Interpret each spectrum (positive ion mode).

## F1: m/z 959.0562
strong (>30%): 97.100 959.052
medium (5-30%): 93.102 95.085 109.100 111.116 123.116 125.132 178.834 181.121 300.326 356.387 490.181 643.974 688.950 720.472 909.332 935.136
Fragments with one fitting formula: 125.132 C9H17+, 123.116 C9H15+, 111.116 C8H15+, 97.100 C7H13+, 95.085 C7H11+. It comes off at 76.2 min.

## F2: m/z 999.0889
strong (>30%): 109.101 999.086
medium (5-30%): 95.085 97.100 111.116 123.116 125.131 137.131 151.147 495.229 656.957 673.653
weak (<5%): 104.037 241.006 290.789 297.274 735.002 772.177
Fragments with one fitting formula: 151.147 C11H19+, 137.131 C10H17+, 125.131 C9H17+, 123.116 C9H15+, 111.116 C8H15+, 109.101 C8H13+, 97.100 C7H13+, 95.085 C7H11+. It comes off at 76.7 min.

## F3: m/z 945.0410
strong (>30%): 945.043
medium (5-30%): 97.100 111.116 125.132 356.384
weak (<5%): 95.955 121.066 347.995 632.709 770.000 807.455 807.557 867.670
Fragments with one fitting formula: 125.132 C9H17+, 111.116 C8H15+, 97.100 C7H13+. It comes off at 76.8 min.

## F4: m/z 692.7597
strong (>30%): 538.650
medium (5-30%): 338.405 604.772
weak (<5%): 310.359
Reads as inorganic or metal-containing ion. A better scan would help confirm this. Confidence 0.78. It comes off at 77.7 min.

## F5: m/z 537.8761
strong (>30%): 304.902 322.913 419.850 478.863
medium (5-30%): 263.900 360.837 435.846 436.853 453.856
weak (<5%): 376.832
Reads as inorganic or metal-containing ion. Confidence 0.80. It comes off at 78.0 min.

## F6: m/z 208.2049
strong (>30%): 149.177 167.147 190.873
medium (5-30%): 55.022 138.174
Ion formula probably C14H26N+. Some main peaks are unassigned, so the spectrum may be mixed. It comes off at 78.1 min.

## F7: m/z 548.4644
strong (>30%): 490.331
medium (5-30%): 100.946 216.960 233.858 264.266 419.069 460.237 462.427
Ion formula probably C34H62NO4+. It comes off at 78.5 min.

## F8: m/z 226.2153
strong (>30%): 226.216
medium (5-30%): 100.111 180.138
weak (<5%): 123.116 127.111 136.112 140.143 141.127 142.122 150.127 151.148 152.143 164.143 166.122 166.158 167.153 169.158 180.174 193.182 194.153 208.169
Ion formula probably C14H28NO+. Confidence 0.51. It comes off at 78.5 min.
Peaks:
- 100.111 C6H14N+ (loss of C8H14O)
- 123.116 C9H15+ (loss of C5H13NO)
- 127.111 C8H15O+ (loss of C6H13N)
- 140.143 C9H18N+ (loss of C5H10O)
- 141.127 C9H17O+ (loss of C5H11N)
- 142.122 C8H16NO+ (loss of C6H12)
- 151.148 C11H19+ (loss of C3H9NO)
- 152.143 C10H18N+ (loss of C4H10O)
- 164.143 C11H18N+ (loss of C3H10O)
- 166.158 C11H20N+ (loss of C3H8O)
- 169.158 C11H21O+ (loss of C3H7N)
- 180.174 C12H22N+ (loss of C2H6O)
- 226.216 C14H28NO+ precursor

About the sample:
Sample origin: Homo sapiens
MS platform: LTQ Orbitrap Velos
Treatment: mock infection
Material: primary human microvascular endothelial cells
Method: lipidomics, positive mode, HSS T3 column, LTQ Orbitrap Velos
Extract: MPLEx chloroform phase (lipids)
Time: 12 h
Study: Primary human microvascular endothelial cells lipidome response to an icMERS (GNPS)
